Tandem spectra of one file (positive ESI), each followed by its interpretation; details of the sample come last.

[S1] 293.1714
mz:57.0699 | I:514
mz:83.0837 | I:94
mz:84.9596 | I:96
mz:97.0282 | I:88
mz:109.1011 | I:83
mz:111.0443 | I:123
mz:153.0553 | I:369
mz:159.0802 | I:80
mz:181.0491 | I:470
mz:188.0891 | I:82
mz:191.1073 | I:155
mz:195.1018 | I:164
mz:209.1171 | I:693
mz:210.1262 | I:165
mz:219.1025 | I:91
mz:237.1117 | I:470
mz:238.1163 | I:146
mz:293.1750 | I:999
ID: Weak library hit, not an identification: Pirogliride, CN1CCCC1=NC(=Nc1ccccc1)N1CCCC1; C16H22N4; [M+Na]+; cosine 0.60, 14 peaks. Candidate ion formulas, none certain: C17H25O4+ 0.52. Top candidate: [M+H]+ of C17H24O4. If C17H25O4+: assigned ions: 237.1117 C13H17O4+, 219.1025 C13H15O3+, 209.1171 C12H17O3+, 195.1018 C11H15O3+, 191.1073 C12H15O2+, 181.0491 C9H9O4+, 159.0802 C11H11O+, 153.0553 C8H9O3+, 111.0443 C6H7O2+, 109.1011 C8H13+, 97.0282 C5H5O2+, 57.0699 C4H9+. Mass differences fit C4H8 to 237.1117. tR 699 s.

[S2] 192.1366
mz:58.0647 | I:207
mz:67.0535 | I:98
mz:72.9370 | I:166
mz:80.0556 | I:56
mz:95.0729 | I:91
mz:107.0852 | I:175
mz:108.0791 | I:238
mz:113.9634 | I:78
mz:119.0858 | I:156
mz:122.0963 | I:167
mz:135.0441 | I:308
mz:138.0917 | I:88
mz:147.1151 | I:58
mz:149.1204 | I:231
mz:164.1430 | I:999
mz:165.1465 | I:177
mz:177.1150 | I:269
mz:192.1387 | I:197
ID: C12H18NO+; most likely C12H17NO as [M+H]+. No structure assigned. tR 699 s.
Fragment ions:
58.0647 C3H8N+
67.0535 C5H7+
107.0852 C8H11+
119.0858 C9H11+
122.0963 C8H12N+
138.0917 C8H12NO+
149.1204 C10H15N+•
164.1430 C11H18N+
192.1387 C12H18NO+ precursor

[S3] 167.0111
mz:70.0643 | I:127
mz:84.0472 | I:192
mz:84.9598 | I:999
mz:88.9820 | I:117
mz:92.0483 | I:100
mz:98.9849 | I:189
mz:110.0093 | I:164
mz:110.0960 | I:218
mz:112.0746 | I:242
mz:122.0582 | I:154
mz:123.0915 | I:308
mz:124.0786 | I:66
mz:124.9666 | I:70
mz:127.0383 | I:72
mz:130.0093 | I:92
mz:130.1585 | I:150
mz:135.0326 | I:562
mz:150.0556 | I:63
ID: Unassigned. tR 701 s.

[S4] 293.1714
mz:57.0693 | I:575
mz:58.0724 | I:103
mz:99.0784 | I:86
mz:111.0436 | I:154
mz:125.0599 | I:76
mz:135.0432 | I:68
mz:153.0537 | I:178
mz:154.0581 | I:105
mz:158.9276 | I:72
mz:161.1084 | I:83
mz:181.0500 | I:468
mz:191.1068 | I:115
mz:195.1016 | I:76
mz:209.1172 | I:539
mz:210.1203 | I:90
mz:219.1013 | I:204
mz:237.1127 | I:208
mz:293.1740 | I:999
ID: Tentative composition C17H25O4+. This scan alone may not settle the call. tR 701 s.
Fragment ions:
57.0693 C4H9+
111.0436 C6H7O2+
125.0599 C7H9O2+
135.0432 C8H7O2+
181.0500 C9H9O4+
191.1068 C12H15O2+
195.1016 C11H15O3+
209.1172 C12H17O3+
219.1013 C13H15O3+
237.1127 C13H17O4+
293.1740 C17H25O4+ precursor

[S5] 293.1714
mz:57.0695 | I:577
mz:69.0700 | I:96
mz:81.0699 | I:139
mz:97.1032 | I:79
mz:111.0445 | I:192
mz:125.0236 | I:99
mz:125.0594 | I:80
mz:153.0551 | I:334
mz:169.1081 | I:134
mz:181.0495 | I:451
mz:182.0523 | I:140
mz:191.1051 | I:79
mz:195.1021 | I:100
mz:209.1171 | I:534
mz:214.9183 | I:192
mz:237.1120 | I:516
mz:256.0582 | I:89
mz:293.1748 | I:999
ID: Tentative composition C17H25O4+. This scan alone may not settle the call. tR 704 s.
Fragment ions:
57.0695 C4H9+
69.0700 C5H9+
81.0699 C6H9+
111.0445 C6H7O2+
125.0236 C6H5O3+
125.0594 C7H9O2+
153.0551 C8H9O3+
181.0495 C9H9O4+
195.1021 C11H15O3+
209.1171 C12H17O3+
237.1120 C13H17O4+
293.1748 C17H25O4+ precursor

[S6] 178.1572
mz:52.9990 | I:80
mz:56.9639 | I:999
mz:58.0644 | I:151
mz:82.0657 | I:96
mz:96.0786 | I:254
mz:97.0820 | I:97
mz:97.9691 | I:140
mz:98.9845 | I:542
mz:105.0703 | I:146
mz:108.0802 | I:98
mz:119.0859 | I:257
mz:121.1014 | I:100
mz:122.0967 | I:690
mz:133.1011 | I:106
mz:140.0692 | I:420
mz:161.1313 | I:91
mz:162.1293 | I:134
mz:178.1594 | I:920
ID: Tentative composition C12H20N+. The call may need more than this one scan. tR 704 s.

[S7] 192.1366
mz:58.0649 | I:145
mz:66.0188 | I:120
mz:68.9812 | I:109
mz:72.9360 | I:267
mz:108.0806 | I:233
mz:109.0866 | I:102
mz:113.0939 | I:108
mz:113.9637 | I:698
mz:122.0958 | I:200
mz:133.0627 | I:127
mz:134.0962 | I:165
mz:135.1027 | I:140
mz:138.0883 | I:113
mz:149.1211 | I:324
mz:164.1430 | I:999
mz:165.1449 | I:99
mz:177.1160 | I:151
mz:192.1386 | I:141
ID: C12H18NO+; most likely C12H17NO as [M+H]+. No structure assigned. tR 704 s.

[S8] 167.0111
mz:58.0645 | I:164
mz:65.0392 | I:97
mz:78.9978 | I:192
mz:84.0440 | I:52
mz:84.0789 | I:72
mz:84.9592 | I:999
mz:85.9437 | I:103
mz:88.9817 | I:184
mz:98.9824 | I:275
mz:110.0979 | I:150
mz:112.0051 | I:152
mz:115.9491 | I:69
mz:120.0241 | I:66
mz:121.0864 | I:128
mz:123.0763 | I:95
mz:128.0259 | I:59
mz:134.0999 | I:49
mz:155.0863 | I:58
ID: Not annotated. tR 706 s.

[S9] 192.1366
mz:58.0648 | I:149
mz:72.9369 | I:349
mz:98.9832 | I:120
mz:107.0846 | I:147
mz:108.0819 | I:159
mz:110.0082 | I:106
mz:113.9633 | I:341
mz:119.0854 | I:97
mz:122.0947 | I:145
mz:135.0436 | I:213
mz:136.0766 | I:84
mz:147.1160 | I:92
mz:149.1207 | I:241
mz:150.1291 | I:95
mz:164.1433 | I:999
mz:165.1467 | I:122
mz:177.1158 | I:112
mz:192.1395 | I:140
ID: Composition C12H18NO+; not identified further. This scan alone may not settle the call. tR 707 s.
Fragment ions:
58.0648 C3H8N+
107.0846 C8H11+
119.0854 C9H11+
136.0766 C8H10NO+
147.1160 C11H15+
149.1207 C10H15N+•
164.1433 C11H18N+
177.1158 C11H15NO+•
192.1395 C12H18NO+ precursor

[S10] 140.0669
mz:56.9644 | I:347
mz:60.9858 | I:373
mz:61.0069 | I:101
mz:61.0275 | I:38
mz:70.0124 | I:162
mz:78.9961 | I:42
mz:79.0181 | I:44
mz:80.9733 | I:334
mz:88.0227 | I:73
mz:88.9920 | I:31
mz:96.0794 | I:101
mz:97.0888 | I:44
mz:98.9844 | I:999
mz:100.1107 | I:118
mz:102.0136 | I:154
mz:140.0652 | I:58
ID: Tentative composition C5H11NNaO2+. The call may need more than this one scan. Much of the strong signal is not assigned to this ion. tR 707 s.

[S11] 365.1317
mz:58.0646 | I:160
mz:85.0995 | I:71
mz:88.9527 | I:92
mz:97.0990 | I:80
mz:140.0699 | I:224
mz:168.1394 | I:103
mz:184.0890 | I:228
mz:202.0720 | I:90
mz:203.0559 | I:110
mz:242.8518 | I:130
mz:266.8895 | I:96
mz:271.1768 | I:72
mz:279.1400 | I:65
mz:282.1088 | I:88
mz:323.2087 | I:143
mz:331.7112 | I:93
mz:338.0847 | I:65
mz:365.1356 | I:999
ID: Candidate ion formulas, none certain: C17H21N2O7+ 0.27. By mass alone: 58.0646 C3H8N+. tR 709 s.

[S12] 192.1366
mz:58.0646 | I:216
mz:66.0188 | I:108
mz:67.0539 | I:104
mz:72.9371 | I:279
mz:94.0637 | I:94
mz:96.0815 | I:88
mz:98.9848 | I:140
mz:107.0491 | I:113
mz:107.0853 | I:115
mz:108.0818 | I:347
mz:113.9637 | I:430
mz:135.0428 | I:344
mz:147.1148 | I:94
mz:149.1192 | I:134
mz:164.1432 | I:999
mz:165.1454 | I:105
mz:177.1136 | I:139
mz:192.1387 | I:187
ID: Composition C12H18NO+; not identified further. This scan alone may not settle the call. tR 709 s.

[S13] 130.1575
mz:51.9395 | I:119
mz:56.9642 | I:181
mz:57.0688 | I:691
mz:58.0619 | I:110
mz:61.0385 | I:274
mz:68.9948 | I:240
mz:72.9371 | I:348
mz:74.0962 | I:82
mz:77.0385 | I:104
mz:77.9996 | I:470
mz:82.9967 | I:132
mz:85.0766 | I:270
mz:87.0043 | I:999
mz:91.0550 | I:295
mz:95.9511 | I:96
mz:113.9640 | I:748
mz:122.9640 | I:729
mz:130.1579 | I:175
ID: Tentative composition C8H20N+. The call may need more than this one scan. Much of the strong signal is not assigned to this ion. tR 709 s.

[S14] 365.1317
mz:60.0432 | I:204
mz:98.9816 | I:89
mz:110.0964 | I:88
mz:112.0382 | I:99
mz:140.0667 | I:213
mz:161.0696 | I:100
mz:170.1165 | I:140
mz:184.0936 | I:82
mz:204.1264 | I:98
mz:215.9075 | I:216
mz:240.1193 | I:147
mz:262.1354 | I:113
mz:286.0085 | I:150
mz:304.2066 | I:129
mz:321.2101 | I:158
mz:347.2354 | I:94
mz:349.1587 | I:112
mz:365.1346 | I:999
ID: By mass alone: 110.0964 C7H12N+. tR 711 s.

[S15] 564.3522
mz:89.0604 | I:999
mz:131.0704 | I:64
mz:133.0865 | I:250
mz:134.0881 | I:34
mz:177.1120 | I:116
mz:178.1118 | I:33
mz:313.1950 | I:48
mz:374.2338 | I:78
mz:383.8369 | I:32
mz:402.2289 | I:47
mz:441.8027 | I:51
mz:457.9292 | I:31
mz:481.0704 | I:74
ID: By mass alone: 133.0865 C6H13O3+, 131.0704 C6H11O3+, 89.0604 C4H9O2+. Possible markers: 133.0865 (polyethylene glycol unit), 89.0604 (polyethylene glycol unit). tR 711 s.

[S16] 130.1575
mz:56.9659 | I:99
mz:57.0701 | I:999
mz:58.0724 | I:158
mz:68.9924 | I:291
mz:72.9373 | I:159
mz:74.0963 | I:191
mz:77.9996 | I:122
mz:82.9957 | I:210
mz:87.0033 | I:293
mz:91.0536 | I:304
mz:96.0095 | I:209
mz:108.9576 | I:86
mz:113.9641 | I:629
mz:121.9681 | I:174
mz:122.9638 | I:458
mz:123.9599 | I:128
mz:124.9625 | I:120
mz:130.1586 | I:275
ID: Tentative composition C8H20N+. Much of the strong signal is not assigned to this ion. tR 712 s.

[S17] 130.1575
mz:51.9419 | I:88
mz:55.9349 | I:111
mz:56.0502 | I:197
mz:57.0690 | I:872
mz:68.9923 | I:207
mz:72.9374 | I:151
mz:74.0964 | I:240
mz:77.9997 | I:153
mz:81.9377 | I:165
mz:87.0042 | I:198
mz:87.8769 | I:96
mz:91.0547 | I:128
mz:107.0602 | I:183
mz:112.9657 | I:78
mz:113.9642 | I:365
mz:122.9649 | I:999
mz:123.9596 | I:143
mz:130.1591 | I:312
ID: Tentative composition C8H20N+. Much of the strong signal is not assigned to this ion. tR 714 s.

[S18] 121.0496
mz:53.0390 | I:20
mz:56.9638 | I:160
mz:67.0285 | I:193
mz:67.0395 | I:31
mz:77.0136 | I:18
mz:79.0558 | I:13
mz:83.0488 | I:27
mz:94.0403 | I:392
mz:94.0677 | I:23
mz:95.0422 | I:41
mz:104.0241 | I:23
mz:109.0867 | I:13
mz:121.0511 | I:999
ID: Tentatively Purine, c1ncc2nc[nH]c2n1 (C5H4N4, [M+H]+). tR 717 s.
Ranked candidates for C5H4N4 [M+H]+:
Purine, c1ncc2nc[nH]c2n1, p=0.69
2,4,7,8-tetrazabicyclo[4.2.1]nona-1(8),2,4,6(9)-tetraene, C1=NC=Nc2cc1[nH]n2, p=0.03
something else, p=0.28
Fragment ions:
67.0285 C3H3N2+
77.0136 C4HN2+
94.0403 C4H4N3+
121.0511 C5H5N4+ precursor

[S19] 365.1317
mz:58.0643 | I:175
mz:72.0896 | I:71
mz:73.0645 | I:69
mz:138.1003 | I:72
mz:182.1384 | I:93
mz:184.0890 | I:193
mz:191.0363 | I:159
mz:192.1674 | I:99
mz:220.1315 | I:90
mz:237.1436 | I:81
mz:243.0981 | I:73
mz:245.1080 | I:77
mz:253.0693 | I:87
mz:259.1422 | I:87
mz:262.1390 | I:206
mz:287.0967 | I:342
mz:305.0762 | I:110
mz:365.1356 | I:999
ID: By mass alone: 58.0643 C3H8N+. tR 717 s.

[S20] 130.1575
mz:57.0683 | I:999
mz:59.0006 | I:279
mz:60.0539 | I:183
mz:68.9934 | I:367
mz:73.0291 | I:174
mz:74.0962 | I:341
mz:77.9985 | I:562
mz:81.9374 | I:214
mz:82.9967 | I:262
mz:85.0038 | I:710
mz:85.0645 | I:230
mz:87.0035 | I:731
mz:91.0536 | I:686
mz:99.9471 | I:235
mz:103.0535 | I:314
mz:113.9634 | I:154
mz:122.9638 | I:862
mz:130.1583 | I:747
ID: Composition C8H20N+; not identified further. This scan alone may not settle the call. Much of the strong signal is not assigned to this ion. tR 717 s.

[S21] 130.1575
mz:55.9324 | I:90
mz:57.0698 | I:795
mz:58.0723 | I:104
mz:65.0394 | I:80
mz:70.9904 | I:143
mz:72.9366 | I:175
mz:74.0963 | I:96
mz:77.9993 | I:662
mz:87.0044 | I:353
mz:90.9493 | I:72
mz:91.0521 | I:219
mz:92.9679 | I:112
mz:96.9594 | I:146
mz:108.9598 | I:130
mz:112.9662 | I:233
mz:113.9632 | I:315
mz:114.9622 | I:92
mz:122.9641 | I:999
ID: Tentative composition C8H20N+. Much of the strong signal is not assigned to this ion. tR 720 s.

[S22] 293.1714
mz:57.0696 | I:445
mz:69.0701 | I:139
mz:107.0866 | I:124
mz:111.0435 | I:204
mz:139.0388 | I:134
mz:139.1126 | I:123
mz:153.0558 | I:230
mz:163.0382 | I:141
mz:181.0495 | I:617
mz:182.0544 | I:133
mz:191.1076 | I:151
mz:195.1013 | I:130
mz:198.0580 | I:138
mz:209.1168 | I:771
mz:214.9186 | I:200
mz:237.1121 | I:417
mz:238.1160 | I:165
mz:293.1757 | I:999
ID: Tentative composition C17H25O4+. This scan alone may not settle the call. tR 721 s.
Fragment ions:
57.0696 C4H9+
69.0701 C5H9+
107.0866 C8H11+
111.0435 C6H7O2+
139.0388 C7H7O3+
139.1126 C9H15O+
163.0382 C9H7O3+
181.0495 C9H9O4+
191.1076 C12H15O2+
195.1013 C11H15O3+
209.1168 C12H17O3+
237.1121 C13H17O4+
293.1757 C17H25O4+ precursor

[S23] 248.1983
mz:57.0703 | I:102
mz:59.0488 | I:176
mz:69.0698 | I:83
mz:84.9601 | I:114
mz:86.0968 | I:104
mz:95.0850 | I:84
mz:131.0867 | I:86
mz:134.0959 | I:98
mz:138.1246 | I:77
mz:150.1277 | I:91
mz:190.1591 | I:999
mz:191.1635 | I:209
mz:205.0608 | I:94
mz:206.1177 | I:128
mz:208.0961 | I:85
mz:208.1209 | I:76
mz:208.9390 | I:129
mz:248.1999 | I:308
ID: C16H26NO+; most likely C16H25NO as [M+H]+. No structure assigned. tR 722 s.
Fragment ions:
57.0703 C4H9+
59.0488 C3H7O+
69.0698 C5H9+
86.0968 C5H12N+
95.0850 C7H11+
134.0959 C9H12N+
150.1277 C10H16N+
190.1591 C13H20N+
248.1999 C16H26NO+ precursor

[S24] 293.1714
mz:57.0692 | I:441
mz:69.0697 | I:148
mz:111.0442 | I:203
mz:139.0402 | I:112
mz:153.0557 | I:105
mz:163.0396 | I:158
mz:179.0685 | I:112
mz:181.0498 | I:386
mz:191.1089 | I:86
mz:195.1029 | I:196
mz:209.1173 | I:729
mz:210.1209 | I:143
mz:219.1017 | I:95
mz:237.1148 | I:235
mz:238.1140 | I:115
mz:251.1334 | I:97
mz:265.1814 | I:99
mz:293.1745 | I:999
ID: Tentative composition C17H25O4+. This scan alone may not settle the call. tR 724 s.
Fragment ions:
57.0692 C4H9+
69.0697 C5H9+
111.0442 C6H7O2+
153.0557 C8H9O3+
163.0396 C9H7O3+
181.0498 C9H9O4+
209.1173 C12H17O3+
219.1017 C13H15O3+
293.1745 C17H25O4+ precursor

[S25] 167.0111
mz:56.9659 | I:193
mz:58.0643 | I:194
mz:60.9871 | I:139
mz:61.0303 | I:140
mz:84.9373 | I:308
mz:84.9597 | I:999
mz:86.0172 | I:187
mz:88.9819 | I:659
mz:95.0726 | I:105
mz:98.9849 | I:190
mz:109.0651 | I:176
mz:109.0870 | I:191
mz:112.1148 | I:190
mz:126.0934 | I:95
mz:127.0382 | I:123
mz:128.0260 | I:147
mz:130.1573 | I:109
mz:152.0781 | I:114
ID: Likely inorganic or metal-containing ion. This scan alone may not settle the call. tR 727 s.

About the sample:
Organism or sample type: Streptomyces sp.
Material: mycelium
Medium: GYM
Strain: CBMAI 2043
Data set: Endophytic Streptomyces sp. CBMAI 2043
Tags: Streptomyces, endophytic, Citrus
